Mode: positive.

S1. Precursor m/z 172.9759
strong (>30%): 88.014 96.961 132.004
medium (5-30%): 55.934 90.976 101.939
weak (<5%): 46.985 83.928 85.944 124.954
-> Likely inorganic or metal-containing ion. Elutes at 2.8 min.

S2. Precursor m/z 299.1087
strong (>30%): 69.033 [C4H5O+] 82.996 [H3O5+] 91.054 [C7H7+] 107.086 [C8H11+]
medium (5-30%): 55.018 [C3H3O+] 55.054 [C4H7+] 55.933 57.034 [C3H5O+] 57.070 [C4H9+] 83.047 [C3H8NaO+] 85.030 105.071 [C8H9+] 109.014 [C2H5O5+] 153.044 166.122 194.879 249.906
weak (<5%): 91.874 109.051 170.084
-> Tentatively 3R-[3R-(3R-Hydroxybutyryloxy)-butyryloxy)buteric acid, CC(O)CC(=O)OC(C)CC(=O)OC(C)CC(=O)O (C12H20O7, [M+Na]+). A better scan would help confirm this. Elutes at 2.9 min.
Candidates for C12H20O7 [M+Na]+, with the chance of each: 3R-[3R-(3R-Hydroxybutyryloxy)-butyryloxy)buteric acid, CC(O)CC(=O)OC(C)CC(=O)OC(C)CC(=O)O 65%; none of these 35%

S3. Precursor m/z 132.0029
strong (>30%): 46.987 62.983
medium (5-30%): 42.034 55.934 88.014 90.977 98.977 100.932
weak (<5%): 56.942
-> Likely inorganic or metal-containing ion. Elutes at 2.9 min.

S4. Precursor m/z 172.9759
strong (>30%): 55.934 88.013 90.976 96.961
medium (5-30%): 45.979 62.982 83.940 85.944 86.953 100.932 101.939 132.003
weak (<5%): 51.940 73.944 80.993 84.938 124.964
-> Likely inorganic or metal-containing ion. Elutes at 2.8 min.

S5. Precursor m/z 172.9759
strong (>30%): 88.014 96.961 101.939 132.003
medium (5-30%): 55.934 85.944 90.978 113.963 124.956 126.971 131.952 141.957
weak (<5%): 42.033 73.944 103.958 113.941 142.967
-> Likely inorganic or metal-containing ion. Elutes at 2.9 min.

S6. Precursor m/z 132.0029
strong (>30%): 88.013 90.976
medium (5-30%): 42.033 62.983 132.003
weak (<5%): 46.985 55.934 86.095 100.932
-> Likely inorganic or metal-containing ion. A better scan would help confirm this. Elutes at 2.8 min.

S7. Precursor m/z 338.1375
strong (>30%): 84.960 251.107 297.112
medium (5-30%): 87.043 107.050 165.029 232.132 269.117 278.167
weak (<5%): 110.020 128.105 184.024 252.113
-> Low-mass fragments fit 107.050 C7H7O+, 87.043 C4H7O2+. Elutes at 2.8 min.

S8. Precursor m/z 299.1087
strong (>30%): 195.062 [C8H12NaO4+] 213.074 [C8H14NaO5+] 299.109 [C12H20NaO7+ precursor]
medium (5-30%): 85.101 [C6H13+] 125.045 [C3H9O5+] 127.036 [C4H8NaO3+] 242.890
weak (<5%): 85.027 [C2H6NaO2+]
-> Likely 3R-[3R-(3R-Hydroxybutyryloxy)-butyryloxy)buteric acid, CC(O)CC(=O)OC(C)CC(=O)OC(C)CC(=O)O (C12H20O7, [M+Na]+). Elutes at 2.9 min.
Candidates for C12H20O7 [M+Na]+, with the chance of each: 3R-[3R-(3R-Hydroxybutyryloxy)-butyryloxy)buteric acid, CC(O)CC(=O)OC(C)CC(=O)OC(C)CC(=O)O 70%; none of these 30%

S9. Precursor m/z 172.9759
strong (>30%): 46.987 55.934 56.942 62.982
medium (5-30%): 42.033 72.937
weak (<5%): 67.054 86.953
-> Likely inorganic or metal-containing ion. Elutes at 2.8 min.

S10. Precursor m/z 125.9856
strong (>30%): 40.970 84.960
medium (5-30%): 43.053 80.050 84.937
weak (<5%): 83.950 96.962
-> Likely inorganic or metal-containing ion. A better scan would help confirm this. Elutes at 2.9 min.

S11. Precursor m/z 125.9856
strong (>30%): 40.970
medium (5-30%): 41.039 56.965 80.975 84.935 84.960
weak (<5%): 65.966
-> Likely inorganic or metal-containing ion. Elutes at 2.8 min.

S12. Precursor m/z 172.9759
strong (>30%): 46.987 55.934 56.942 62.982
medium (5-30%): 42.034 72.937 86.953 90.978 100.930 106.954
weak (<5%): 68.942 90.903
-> Likely inorganic or metal-containing ion. Elutes at 2.8 min.

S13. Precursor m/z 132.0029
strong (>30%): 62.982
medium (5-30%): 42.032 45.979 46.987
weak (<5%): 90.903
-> Likely inorganic or metal-containing ion. Elutes at 2.9 min.

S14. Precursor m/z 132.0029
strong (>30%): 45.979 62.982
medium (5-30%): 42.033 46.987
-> Likely inorganic or metal-containing ion. Elutes at 2.8 min.

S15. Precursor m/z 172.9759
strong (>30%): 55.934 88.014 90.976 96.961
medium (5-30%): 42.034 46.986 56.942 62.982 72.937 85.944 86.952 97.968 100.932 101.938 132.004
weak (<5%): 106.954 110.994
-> Likely inorganic or metal-containing ion. Elutes at 2.8 min.

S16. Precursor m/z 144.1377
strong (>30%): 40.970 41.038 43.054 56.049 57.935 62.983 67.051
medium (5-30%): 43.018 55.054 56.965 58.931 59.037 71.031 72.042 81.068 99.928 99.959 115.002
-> Composition C8H18NO+; not identified further. Much of the strong signal is not assigned to this ion. Elutes at 2.8 min.

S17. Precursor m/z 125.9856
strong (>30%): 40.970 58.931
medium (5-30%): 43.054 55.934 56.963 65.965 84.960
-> Likely inorganic or metal-containing ion. A better scan would help confirm this. Elutes at 2.9 min.

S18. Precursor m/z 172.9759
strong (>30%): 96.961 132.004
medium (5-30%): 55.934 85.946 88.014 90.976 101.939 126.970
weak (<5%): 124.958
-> Likely inorganic or metal-containing ion. Elutes at 2.8 min.

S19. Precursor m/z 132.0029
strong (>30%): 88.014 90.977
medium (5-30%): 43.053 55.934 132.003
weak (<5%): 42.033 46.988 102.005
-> Likely inorganic or metal-containing ion. A better scan would help confirm this. Elutes at 2.9 min.

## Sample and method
Source: Phaeobacter piscinae
Instrument: 6540 Q-TOF LC/MS
Study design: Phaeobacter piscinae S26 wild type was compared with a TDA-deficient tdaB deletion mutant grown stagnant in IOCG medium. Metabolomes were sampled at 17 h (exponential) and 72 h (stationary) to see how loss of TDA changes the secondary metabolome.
Strain: S26
Genotype: wild type
Time: 72 h
Genome: PRJNA266107
Project: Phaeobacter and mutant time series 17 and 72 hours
